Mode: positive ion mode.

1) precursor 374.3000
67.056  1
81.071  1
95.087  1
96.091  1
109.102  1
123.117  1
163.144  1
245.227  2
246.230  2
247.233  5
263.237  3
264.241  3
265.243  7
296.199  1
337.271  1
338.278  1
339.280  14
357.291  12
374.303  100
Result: Ion formula probably C22H41NNaO2+. Another ion of the same compound would help confirm this. RT 126 s.

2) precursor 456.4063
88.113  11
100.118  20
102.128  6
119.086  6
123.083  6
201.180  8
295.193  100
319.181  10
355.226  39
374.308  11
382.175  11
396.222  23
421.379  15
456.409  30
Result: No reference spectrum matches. No formula scored well. By mass alone: 119.086 C9H11+, 102.128 C6H16N+, 88.113 C5H14N+. RT 119 s.

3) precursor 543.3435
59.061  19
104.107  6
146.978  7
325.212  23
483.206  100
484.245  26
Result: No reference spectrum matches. No formula scored well. By mass alone: 104.107 C5H14NO+, 59.061 C2H7N2+. RT 115 s.

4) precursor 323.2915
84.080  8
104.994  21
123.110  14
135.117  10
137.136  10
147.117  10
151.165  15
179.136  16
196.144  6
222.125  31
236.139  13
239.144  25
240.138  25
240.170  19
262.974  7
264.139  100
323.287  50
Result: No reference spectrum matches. No formula scored well. By mass alone: 84.080 C5H10N+. RT 136 s.

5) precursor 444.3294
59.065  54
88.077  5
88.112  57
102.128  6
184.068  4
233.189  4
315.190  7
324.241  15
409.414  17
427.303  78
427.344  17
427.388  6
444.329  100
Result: Ion formula probably C24H46NO6+. The call may need more than this one scan. RT 173 s.
Annotated peaks: 233.189 C16H25O+ | 427.303 C24H43O6+ | 444.329 C24H46NO6+ (precursor)

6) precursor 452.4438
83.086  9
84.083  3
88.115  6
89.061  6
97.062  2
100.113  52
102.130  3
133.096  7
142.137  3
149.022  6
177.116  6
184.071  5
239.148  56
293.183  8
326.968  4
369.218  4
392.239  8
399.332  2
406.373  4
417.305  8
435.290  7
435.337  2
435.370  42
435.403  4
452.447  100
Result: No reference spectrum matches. No formula scored well. By mass alone: 100.113 C6H14N+, 89.061 C4H9O2+, 83.086 C6H11+. RT 165 s.

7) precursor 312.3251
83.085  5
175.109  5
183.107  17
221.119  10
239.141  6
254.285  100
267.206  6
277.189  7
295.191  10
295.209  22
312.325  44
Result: Ion formula probably C20H42NO+. RT 175 s.
Ranked candidates for C20H41NO [M+H]+: 1-(heptadec-1-enylamino)propan-1-ol, CCCCCCCCCCCCCCCC=CNC(O)CC 5% | 10-(8-methylnonylamino)decan-2-one, CC(=O)CCCCCCCCNCCCCCCCC(C)C 4% | CCCCC1(CCCC)OC(CC)N(CCC)C1CC(C)C 4% | 2-ethyl-6-methyl-4-tridecylmorpholine, CCCCCCCCCCCCCN1CC(C)OC(CC)C1 3% | other 84%
Annotated peaks: 83.085 C6H11+ | 254.285 C17H36N+ | 312.325 C20H42NO+ (precursor)

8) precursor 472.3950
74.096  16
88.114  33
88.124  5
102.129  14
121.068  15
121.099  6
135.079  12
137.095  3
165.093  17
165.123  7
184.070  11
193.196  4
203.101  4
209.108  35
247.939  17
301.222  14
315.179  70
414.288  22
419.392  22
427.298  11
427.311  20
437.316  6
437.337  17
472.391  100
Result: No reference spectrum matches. No formula scored well. By mass alone: 165.123 C6H17N2O3+, 102.129 C6H16N+, 74.096 C4H12N+. RT 176 s.

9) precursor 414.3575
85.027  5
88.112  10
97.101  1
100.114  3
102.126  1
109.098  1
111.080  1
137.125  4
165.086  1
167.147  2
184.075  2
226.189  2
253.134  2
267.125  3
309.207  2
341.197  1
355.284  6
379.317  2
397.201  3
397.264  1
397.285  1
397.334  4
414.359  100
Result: Ion formula probably C24H48NO4+. RT 111 s.

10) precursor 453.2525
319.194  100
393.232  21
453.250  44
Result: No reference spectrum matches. Ranked ion formulas (unconfirmed): C30H33N2O2+, score 0.40. Neutral losses: C2H4O2 to 393.232. RT 132 s.

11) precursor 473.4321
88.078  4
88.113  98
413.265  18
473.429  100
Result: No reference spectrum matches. Ranked ion formulas (unconfirmed): C27H57N2O4+, score 0.09. By mass alone: 88.113 C5H14N+. RT 198 s.

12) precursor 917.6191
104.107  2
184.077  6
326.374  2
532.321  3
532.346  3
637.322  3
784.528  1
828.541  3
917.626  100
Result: Ion formula probably C48H90N2O12P+. RT 115 s.
Annotated peaks: 104.107 C5H14NO+ | 532.346 C27H50NO9+ | 637.322 C29H52NO12P+• | 784.528 C46H75NO7P+ | 828.541 C44H79NO11P+ | 917.626 C48H90N2O12P+ (precursor)

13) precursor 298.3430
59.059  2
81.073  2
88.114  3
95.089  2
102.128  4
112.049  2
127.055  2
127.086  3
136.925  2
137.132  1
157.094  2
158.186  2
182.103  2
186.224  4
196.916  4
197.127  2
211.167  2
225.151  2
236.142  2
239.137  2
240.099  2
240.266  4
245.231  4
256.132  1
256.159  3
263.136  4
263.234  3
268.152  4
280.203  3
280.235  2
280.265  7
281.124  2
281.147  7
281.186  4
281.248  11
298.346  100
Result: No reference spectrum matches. No formula scored well. RT 89 s.

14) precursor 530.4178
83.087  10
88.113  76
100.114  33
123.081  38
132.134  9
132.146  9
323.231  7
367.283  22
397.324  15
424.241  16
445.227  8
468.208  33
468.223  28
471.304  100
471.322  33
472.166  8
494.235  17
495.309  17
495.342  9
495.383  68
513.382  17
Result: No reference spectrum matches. No formula scored well. Neutral losses: H2O + NH3 to 495.383. By mass alone: 123.081 C8H11O+, 88.113 C5H14N+. RT 182 s.

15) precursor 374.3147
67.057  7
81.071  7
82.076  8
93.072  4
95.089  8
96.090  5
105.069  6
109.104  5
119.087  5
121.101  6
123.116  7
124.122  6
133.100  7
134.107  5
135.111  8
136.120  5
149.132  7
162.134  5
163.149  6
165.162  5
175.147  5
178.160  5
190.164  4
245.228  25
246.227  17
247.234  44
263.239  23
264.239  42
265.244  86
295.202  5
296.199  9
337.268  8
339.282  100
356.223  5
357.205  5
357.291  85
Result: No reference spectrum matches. No formula scored well. Neutral losses: NH3 to 357.291. By mass alone: 163.149 C12H19+, 149.132 C11H17+, 123.116 C9H15+, 121.101 C9H13+, 81.071 C6H9+. RT 134 s.

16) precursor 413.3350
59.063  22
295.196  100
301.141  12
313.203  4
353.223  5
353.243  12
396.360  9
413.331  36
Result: Ion formula probably C23H45N2O4+. Another ion of the same compound would help confirm this. RT 135 s.

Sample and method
Sample origin: Mus musculus
Study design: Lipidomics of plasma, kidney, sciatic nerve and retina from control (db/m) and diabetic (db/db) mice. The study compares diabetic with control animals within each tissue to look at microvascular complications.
Material: plasma
Genotype: db/db
Enos background: +/+
Health: diabetic
Data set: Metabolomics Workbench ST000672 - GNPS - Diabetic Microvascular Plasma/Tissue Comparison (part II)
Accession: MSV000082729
